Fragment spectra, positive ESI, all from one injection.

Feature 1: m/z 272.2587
{86.060, 4} C4H8NO+,{100.075, 5} C5H10NO+,{254.247, 100} C16H32NO+ (H2O lost),{255.154, 5},
{255.192, 4},{255.229, 14},{272.258, 89} C16H34NO2+ precursor
Annotation?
Best ion formula, uncertain: C16H34NO2+. A better scan would help confirm this. RT = 1.9 min

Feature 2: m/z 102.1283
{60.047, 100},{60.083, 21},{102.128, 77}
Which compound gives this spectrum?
Best ion formula, uncertain: C6H16N+. RT = 2.2 min

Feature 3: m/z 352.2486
{74.098, 100} C4H12N+,{279.091, 6},{335.302, 7},{352.248, 79} C20H34NO4+ precursor
Annotation?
Composition C20H34NO4+; not identified further. A better scan would help confirm this. RT = 2.4 min

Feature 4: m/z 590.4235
{89.061, 1},{133.086, 4},{177.114, 2},{247.209, 1},
{291.227, 11},{311.252, 2},{427.322, 2} C28H43O3+,{447.266, 4},
{510.423, 1},{532.323, 3},{555.380, 1},{555.416, 1},
{573.399, 22} C31H57O9+ (NH3 lost),{590.427, 100} C31H60NO9+ precursor
What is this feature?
Tentatively CCCCCCCCCc1ccc(OCCOCCOCCOCCOCCOCCOCCOCCO)cc1 or a related isomer (C31H56O9, [M+NH4]+). RT = 2.4 min.
Chance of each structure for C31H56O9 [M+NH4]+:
  CCCCCCCCCc1ccc(OCCOCCOCCOCCOCCOCCOCCOCCO)cc1 (24%)
  CCCCCCC(C)(C)c1ccc(OCCOCCOCCOCCOCCOCCOCCOCCO)cc1 (11%)
  CCCCC(CCCC)c1ccc(OCCOCCOCCOCCOCCOCCOCCOCCO)cc1 (4%)
  CCC(C)CCC(CC)c1ccc(OCCOCCOCCOCCOCCOCCOCCOCCO)cc1 (4%)
  none of these (57%)

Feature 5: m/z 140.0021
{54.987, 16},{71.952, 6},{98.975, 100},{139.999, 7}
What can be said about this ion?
Reads as inorganic or metal-containing ion. RT = 2.4 min

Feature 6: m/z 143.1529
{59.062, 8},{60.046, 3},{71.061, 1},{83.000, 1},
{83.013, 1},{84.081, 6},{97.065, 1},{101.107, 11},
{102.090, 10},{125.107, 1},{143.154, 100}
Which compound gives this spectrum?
Ion C8H19N2+, likely [M+H]+ of C8H18N2; structure open. RT = 2.6 min

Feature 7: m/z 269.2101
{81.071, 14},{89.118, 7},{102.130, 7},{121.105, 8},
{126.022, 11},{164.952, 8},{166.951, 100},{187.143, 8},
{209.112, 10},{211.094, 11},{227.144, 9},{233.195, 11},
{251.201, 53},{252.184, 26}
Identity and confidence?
Precursor loses NH3 to 252.184, H2O to 251.201. Fragments with one fitting formula: 81.071 C6H9+. No confident formula. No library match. RT = 2.8 min

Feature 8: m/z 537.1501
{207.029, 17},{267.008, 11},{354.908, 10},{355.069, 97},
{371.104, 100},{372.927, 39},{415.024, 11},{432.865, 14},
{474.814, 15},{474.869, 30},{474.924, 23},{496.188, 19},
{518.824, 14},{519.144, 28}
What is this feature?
Reads as siloxane background ion. A better scan would help confirm this. RT = 2.9 min

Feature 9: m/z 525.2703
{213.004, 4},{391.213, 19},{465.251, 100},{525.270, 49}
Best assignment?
Precursor loses C2H4O2 to 465.251. Candidate ion formulas, none certain: C27H41O10+ (100% of fragment height). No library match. RT = 3.2 min

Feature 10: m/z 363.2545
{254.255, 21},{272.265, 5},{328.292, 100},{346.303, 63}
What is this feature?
Best ion formula, uncertain: C22H35O4+. Much of the strong signal is not assigned to this ion. RT = 3.2 min

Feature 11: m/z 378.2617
{83.086, 5} C6H11+,{100.111, 85} C6H14N+,{311.020, 7},{343.209, 13},
{343.244, 11},{343.295, 8},{361.236, 4} C22H33O4+ (NH3 lost),{361.319, 12},
{361.334, 5},{378.264, 100} C22H36NO4+ precursor
What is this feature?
Best ion formula, uncertain: C22H36NO4+. The call may need more than this one scan. RT = 3.2 min.
Chance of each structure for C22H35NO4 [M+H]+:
  CCCCCCCCOC(=O)c1ccccc1C(=O)OCCN(CC)CC (10%)
  none of these (90%)

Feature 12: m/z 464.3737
{74.097, 62} C4H12N+,{341.018, 10},{429.087, 21},{447.097, 8},
{464.370, 100} C28H50NO4+ precursor
Best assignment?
Best ion formula, uncertain: C28H50NO4+. A better scan would help confirm this. RT = 3.5 min

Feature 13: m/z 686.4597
{149.023, 29} C8H5O3+,{167.033, 8} C8H7O4+,{205.086, 8} C12H13O3+,{279.160, 38} C16H23O4+,
{391.284, 100} C24H39O4+,{686.467, 8} C40H64NO8+ precursor
Annotation?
Best ion formula, uncertain: C40H64NO8+. Another ion of the same compound would help confirm this. RT = 3.7 min

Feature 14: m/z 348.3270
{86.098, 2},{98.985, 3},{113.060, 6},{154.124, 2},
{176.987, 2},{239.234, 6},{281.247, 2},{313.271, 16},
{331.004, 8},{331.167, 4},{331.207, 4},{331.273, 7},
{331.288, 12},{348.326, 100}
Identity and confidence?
Fragments with one fitting formula: 86.098 C5H12N+. No confident formula. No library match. RT = 4.0 min

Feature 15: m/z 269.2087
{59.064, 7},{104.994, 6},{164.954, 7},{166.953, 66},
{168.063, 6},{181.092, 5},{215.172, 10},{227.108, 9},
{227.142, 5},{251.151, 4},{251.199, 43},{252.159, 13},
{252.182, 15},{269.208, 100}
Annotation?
Precursor loses NH3 to 252.182, H2O to 251.199. No confident formula. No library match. RT = 4.1 min

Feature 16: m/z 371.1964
{57.073, 6},{59.063, 41},{71.087, 6} C5H11+,{83.050, 5} C5H7O+,
{88.111, 5} C5H14N+,{101.060, 20} C5H9O2+,{111.044, 29} C6H7O2+,{129.054, 100} C6H9O3+,
{147.065, 24} C6H11O4+,{241.179, 22} C14H25O3+,{259.188, 29} C14H27O4+,{268.975, 13},
{371.196, 63} C16H27N4O6+ precursor
Annotation?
Best ion formula, uncertain: C16H27N4O6+. The call may need more than this one scan. RT = 4.1 min

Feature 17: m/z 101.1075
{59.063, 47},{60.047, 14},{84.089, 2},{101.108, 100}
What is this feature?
Ion C5H13N2+, likely [M+H]+ of C5H12N2; structure open. RT = 4.3 min

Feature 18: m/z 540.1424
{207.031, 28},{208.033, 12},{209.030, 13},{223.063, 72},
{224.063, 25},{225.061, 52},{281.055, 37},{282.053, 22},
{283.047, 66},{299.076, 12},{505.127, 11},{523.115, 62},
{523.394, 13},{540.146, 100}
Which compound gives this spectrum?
Precursor loses NH3 to 523.115. No confident formula. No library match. RT = 4.4 min

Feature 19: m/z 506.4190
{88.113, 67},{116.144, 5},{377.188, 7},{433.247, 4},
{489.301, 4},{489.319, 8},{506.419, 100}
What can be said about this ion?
Fragments with one fitting formula: 116.144 C7H18N+, 88.113 C5H14N+. Candidate ion formulas, none certain: C31H56NO4+ (34% of fragment height). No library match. RT = 4.6 min

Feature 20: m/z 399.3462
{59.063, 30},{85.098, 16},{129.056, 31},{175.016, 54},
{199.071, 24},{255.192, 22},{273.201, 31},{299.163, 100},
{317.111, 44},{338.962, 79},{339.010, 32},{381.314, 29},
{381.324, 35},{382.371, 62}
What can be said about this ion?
No confident formula. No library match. RT = 4.7 min

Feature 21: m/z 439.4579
{88.112, 100} C5H14N+,{338.349, 5},{352.355, 25} C23H46NO+ (C5H13N lost),{379.125, 6},
{379.217, 5},{398.296, 24},{422.338, 10},{439.460, 98} C28H59N2O+ precursor
What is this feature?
Best ion formula, uncertain: C28H59N2O+. A better scan would help confirm this. RT = 5.2 min

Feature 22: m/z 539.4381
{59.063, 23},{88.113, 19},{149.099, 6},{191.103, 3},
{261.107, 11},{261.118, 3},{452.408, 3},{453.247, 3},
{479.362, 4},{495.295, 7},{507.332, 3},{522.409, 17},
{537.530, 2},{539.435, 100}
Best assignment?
Precursor loses NH3 to 522.409. Fragments with one fitting formula: 88.113 C5H14N+. No confident formula. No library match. RT = 5.5 min

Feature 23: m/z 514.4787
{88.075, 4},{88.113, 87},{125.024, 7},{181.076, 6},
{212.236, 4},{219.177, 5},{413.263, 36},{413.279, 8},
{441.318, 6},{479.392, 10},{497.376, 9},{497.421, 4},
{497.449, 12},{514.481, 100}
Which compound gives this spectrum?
Precursor loses NH3 to 497.449. Fragments with one fitting formula: 88.113 C5H14N+. No confident formula. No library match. RT = 5.6 min

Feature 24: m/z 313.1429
{59.063, 4},{91.055, 73} C7H7+,{149.023, 100} C8H5O3+,{205.085, 36} C12H13O3+,
{239.074, 6},{313.146, 69} C19H21O4+ precursor
What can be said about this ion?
[M+H]+ of C19H20O4; probably Benzyl butyl phthalate, CCCCOC(=O)c1ccccc1C(=O)OCc1ccccc1 or a near isomer. RT = 5.7 min.
Chance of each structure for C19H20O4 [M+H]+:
  Benzyl butyl phthalate, CCCCOC(=O)c1ccccc1C(=O)OCc1ccccc1 (45%)
  none of these (55%)

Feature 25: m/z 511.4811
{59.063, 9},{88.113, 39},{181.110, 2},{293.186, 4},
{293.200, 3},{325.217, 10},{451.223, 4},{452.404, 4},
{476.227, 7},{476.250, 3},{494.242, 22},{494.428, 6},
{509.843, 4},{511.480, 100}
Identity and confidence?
Precursor loses C3H9N to 452.404. Fragments with one fitting formula: 88.113 C5H14N+. No confident formula. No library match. RT = 5.7 min

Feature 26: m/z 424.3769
{59.063, 5},{83.088, 3},{89.063, 1},{99.116, 3} C7H15+,
{126.089, 5},{133.086, 3},{172.096, 25} C8H14NO3+,{239.151, 11},
{323.230, 1},{407.335, 6},{424.379, 100} C26H50NO3+ precursor
What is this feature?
Best ion formula, uncertain: C26H50NO3+. A better scan would help confirm this. RT = 5.7 min

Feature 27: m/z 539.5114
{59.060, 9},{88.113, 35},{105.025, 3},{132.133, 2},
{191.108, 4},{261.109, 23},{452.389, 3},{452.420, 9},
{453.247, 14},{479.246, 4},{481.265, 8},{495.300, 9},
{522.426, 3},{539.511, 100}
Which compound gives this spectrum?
Fragments with one fitting formula: 88.113 C5H14N+, 59.060 C2H7N2+. No confident formula. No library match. RT = 5.8 min

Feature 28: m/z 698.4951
{88.112, 18},{119.085, 12} C9H11+,{267.264, 12},{413.327, 50} C24H45O5+,
{529.390, 28} C33H53O5+,{547.398, 80} C33H55O6+,{611.362, 5},{681.472, 100} C42H65O7+ (NH3 lost)
Which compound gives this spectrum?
Best ion formula, uncertain: C42H68NO7+. RT = 5.9 min.
Chance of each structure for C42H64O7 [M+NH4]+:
  CCCCCCCCCCCCCCCCCC(=O)OCC(O)C1OC(c2ccc(C)c(C)c2)OC2COC(c3ccc(C)c(C)c3)OC21 (23%)
  none of these (77%)

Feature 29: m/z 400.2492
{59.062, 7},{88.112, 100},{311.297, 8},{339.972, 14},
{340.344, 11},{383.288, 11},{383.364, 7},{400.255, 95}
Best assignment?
Fragments with one fitting formula: 88.112 C5H14N+, 59.062 C2H7N2+. Candidate ion formulas, none certain: C24H34NO4+ (37% of fragment height). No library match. RT = 6.0 min

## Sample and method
Run details: material: lipid standards; run type: standard; method: positive mode
Project: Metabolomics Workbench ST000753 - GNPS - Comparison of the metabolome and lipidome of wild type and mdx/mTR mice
